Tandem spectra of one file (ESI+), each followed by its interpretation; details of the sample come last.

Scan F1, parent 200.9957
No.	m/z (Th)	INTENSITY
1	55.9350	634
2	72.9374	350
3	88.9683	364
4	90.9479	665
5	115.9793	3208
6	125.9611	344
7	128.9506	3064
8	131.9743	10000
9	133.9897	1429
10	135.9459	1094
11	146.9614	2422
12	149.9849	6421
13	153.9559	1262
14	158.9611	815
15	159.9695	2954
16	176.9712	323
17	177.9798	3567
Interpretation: Likely inorganic or metal-containing ion. (p = 0.80). Retention 378 s.

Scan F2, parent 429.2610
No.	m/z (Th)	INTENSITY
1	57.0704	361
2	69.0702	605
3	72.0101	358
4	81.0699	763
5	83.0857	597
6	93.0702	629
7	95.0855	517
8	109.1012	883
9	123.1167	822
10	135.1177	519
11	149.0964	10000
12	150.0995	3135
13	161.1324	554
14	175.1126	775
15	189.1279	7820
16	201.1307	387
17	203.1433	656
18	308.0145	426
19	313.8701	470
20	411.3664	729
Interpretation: Low-mass fragments fit 161.1324 C12H17+, 149.0964 C10H13O+, 123.1167 C9H15+, 109.1012 C8H13+, 95.0855 C7H11+, 93.0702 C7H9+, 83.0857 C6H11+, 81.0699 C6H9+, 69.0702 C5H9+. No confident formula. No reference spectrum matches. Retention 381 s.

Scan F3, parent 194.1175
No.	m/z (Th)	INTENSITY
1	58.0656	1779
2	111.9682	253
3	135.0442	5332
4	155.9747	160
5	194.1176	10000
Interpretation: [M]+ of C11H16NO2; best candidate, uncertain: (4-carboxyphenyl)methyl-trimethylazanium, C[N+](C)(C)Cc1ccc(C(=O)O)cc1. (p = 0.58). Retention 378 s.
Peaks: 58.0656 = C3H8N+; 135.0442 = C8H7O2+ (C3H9N lost); 194.1176 = C11H16NO2+ precursor
Ranked candidates for C11H16NO2 [M]+: (4-carboxyphenyl)methyl-trimethylazanium, C[N+](C)(C)Cc1ccc(C(=O)O)cc1: 58%; (3-carboxyphenyl)methyl-trimethylazanium, C[N+](C)(C)Cc1cccc(C(=O)O)c1: 6%; other: 36%

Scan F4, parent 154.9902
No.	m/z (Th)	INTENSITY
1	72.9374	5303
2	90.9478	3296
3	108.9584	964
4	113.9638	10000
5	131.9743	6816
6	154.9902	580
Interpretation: Likely inorganic or metal-containing ion. (p = 0.80). Retention 372 s.

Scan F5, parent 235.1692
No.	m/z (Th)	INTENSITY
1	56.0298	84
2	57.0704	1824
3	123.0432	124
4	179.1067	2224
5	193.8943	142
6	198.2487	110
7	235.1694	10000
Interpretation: Likely 3,5-Ditert-butyl-4-hydroxybenzaldehyde, CC(C)(C)c1cc(C=O)cc(C(C)(C)C)c1O (C15H22O2, [M+H]+). (p = 0.79). Retention 372 s.
Peaks: 57.0704 = C4H9+; 123.0432 = C7H7O2+; 179.1067 = C11H15O2+ (C4H8 lost); 235.1694 = C15H23O2+ precursor
Ranked candidates for C15H22O2 [M+H]+: 3,5-Ditert-butyl-4-hydroxybenzaldehyde, CC(C)(C)c1cc(C=O)cc(C(C)(C)C)c1O: 79%; 3,5-Di-tert-butylsalicylaldehyde, CC(C)(C)c1cc(C=O)c(O)c(C(C)(C)C)c1: 6%; other: 15%

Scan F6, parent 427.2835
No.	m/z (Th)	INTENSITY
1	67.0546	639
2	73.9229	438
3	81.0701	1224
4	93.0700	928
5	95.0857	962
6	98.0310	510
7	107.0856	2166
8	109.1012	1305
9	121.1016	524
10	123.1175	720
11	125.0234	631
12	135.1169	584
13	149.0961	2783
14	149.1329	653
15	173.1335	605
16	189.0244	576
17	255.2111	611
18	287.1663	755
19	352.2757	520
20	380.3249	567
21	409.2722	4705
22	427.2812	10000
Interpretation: Tentatively COC(=O)CCC(C)C1CCC2C3CC(=O)C4CC(O)CCC4(C)C3CCC12C or a related isomer (C25H40O4, [M+Na]+). Another ion of the same compound would help confirm this. (p = 0.54). Retention 376 s.
Peaks: 67.0546 = C5H7+; 81.0701 = C6H9+; 93.0700 = C7H9+; 95.0857 = C7H11+; 107.0856 = C8H11+; 109.1012 = C8H13+; 121.1016 = C9H13+; 123.1175 = C9H15+; 125.0234 = C6H5O3+; 135.1169 = C10H15+; 149.0961 = C10H13O+; 149.1329 = C11H17+; 173.1335 = C13H17+; 255.2111 = C19H27+; 352.2757 = C25H36O+•; 409.2722 = C25H38NaO3+ (H2O lost); 427.2812 = C25H40NaO4+ precursor

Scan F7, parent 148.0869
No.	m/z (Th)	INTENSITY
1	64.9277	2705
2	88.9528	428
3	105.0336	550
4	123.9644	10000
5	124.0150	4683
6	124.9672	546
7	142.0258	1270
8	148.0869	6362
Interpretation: Ion formula probably C8H10N3+. Another ion of the same compound would help confirm this. Much of the strong signal is not assigned to this ion. Retention 378 s.

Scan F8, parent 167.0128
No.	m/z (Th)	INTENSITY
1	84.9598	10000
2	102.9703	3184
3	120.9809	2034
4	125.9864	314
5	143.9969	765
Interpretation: Likely inorganic or metal-containing ion. (p = 0.80). Retention 378 s.

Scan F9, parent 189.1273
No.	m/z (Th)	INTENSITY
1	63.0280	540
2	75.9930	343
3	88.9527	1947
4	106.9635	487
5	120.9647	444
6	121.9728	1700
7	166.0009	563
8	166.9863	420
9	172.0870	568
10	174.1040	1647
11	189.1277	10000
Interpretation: Ion formula probably C13H17O+. Possibly formed in the source. Retention 373 s.

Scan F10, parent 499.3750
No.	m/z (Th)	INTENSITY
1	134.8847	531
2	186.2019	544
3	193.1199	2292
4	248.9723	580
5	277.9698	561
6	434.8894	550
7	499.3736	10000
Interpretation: Ion formula probably C30H52NaO4+. Retention 366 s.

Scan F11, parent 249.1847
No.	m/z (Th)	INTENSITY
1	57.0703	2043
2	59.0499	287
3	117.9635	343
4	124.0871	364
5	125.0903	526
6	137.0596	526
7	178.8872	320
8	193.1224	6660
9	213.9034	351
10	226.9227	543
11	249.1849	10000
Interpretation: Likely 3',5'-Bis(tert-butyl)-4'-hydroxyacetophenone, CC(=O)c1cc(C(C)(C)C)c(O)c(C(C)(C)C)c1 (C16H24O2, [M+H]+). (p = 0.74). Retention 374 s.
Peaks: 57.0703 = C4H9+; 59.0499 = C3H7O+; 137.0596 = C8H9O2+; 193.1224 = C12H17O2+ (C4H8 lost); 249.1849 = C16H25O2+ precursor
Ranked candidates for C16H24O2 [M+H]+: 3',5'-Bis(tert-butyl)-4'-hydroxyacetophenone, CC(=O)c1cc(C(C)(C)C)c(O)c(C(C)(C)C)c1: 74%; 1-(3,5-ditert-butyl-2-hydroxyphenyl)ethanone, CC(=O)c1cc(C(C)(C)C)cc(C(C)(C)C)c1O: 3%; 7-tert-butyl-2,2,8-trimethyl-3,4-dihydrochromen-6-ol, Cc1c2c(cc(O)c1C(C)(C)C)CCC(C)(C)O2: 3%; other: 20%

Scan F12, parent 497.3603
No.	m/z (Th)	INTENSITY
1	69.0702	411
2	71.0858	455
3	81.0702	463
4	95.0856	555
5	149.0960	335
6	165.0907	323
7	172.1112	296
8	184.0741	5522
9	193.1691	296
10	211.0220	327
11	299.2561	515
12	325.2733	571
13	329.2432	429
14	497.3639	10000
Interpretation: Low-mass fragments fit 149.0960 C10H13O+, 95.0856 C7H11+, 81.0702 C6H9+, 71.0858 C5H11+, 69.0702 C5H9+. No confident formula. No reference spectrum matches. Retention 370 s.

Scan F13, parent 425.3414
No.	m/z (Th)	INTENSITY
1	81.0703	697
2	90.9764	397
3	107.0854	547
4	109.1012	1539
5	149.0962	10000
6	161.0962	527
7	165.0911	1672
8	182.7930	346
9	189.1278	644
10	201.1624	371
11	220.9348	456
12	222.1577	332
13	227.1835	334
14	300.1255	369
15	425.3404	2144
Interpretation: Likely formula C29H44O2 ([M+H]+, ion C29H45O2+). (p = 0.84). Retention 372 s.
Peaks: 81.0703 = C6H9+; 107.0854 = C8H11+; 109.1012 = C8H13+; 149.0962 = C10H13O+; 161.0962 = C11H13O+; 165.0911 = C10H13O2+; 189.1278 = C13H17O+; 425.3404 = C29H45O2+ precursor
Ranked candidates for C29H44O2 [M+H]+: alpha-Tocotrienol, CC(C)=CCCC(C)=CCCC(C)=CCCC1(C)CCc2c(C)c(O)c(C)c(C)c2O1: 50%; CC(=CCCC(C)=CCCC(C)=CCCC1(C)CCc2c(C)cc(C)c(C)c2O1)CO (in silico): 4%; other: 46%

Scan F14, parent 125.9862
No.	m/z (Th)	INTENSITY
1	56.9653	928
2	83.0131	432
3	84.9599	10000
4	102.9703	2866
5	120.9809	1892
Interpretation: Reads as calcium adduct ion (CaC3H4NO2+). (p = 0.65). Retention 376 s.

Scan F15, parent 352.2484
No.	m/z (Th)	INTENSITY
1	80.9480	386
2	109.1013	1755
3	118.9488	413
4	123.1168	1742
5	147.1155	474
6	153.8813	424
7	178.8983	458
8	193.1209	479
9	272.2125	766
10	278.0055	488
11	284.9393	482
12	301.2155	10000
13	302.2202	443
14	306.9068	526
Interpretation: Ion formula probably C20H34NO4+. This scan alone may not settle the call. Retention 371 s.

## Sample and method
Sample origin: Rattus norvegicus
Acquired on: maXis
Study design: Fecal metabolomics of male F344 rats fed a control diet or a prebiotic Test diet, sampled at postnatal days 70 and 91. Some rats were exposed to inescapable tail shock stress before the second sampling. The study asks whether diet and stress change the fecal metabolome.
Material: feces
Method: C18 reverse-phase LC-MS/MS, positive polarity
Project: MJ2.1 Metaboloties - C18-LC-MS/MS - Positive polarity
